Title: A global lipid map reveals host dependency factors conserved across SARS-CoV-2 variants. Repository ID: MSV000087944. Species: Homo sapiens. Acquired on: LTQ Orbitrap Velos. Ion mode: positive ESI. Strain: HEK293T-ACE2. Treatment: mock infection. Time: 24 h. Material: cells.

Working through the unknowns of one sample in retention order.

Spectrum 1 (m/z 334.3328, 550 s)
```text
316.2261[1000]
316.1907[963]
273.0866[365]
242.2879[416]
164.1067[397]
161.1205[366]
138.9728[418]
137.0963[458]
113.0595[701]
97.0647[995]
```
Ion formula probably C19H44NO3+. Another ion of the same compound would help confirm this.

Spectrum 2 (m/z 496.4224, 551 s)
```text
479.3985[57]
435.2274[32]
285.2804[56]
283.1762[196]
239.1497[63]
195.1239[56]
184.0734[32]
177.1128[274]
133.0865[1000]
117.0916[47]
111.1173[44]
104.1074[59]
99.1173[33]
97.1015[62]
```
Tentatively 3,6,9,12,15,18-Hexaoxadotriacontan-1-ol, CCCCCCCCCCCCCCOCCOCCOCCOCCOCCOCCO or a related isomer (C26H54O7, [M+NH4]+). Likely class: Organooxygen compounds.
Peak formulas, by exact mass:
97.1015: C7H13+
111.1173: C8H15+
117.0916: C6H13O2+
195.1239: C8H19O5+
239.1497: C10H23O6+
283.1762: C12H27O7+
Ranked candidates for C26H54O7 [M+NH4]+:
3,6,9,12,15,18-Hexaoxadotriacontan-1-ol, CCCCCCCCCCCCCCOCCOCCOCCOCCOCCOCCO 0.41
CCCCCCCCCCCCC(C)OCCOCCOCCOCCOCCOCCO (in silico) 0.07
something else 0.52

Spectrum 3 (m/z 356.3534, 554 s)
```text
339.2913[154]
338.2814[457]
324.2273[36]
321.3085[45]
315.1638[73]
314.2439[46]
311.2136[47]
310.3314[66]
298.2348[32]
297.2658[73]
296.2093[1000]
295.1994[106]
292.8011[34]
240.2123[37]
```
Ion formula probably C22H46NO2+. Some main peaks are unassigned, so the spectrum may be mixed.

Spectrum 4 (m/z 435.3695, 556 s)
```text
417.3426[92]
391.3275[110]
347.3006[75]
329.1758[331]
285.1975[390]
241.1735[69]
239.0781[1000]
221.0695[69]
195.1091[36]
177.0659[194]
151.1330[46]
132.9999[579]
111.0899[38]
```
Ion formula C24H51O6+; adduct and structure open. This scan alone may not settle the call. Some main peaks are unassigned, so the spectrum may be mixed.

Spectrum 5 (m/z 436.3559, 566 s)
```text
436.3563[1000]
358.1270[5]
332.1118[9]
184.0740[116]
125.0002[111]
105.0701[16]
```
Likely formula C23H50NO4P ([M+H]+, ion C23H51NO4P+). Likely class: Organonitrogen compounds.
Peak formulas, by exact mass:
105.0701: C8H9+
125.0002: C2H6O4P+
184.0740: C5H15NO4P+
436.3563: precursor
Ranked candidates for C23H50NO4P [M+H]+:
2-[hydroxy(octadecoxy)phosphoryl]oxyethyl-trimethylazanium, CCCCCCCCCCCCCCCCCCOP(=O)([O-])OCC[N+](C)(C)C 0.47
something else 0.53

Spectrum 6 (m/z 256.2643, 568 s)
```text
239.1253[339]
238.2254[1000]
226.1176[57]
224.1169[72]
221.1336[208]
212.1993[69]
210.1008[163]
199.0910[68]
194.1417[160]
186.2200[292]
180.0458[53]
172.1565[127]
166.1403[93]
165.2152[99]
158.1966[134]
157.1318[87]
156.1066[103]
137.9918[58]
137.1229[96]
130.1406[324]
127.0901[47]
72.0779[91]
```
Ion formula probably C16H34NO+. Some main peaks are unassigned, so the spectrum may be mixed.

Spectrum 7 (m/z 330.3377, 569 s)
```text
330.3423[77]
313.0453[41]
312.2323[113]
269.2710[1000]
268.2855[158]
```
Ion formula probably C20H44NO2+. This scan alone may not settle the call.

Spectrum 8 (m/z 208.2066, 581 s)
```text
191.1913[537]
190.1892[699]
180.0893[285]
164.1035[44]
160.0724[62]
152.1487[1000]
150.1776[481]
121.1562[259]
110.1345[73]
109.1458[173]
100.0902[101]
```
Ion formula probably C14H26N+. Some main peaks are unassigned, so the spectrum may be mixed.
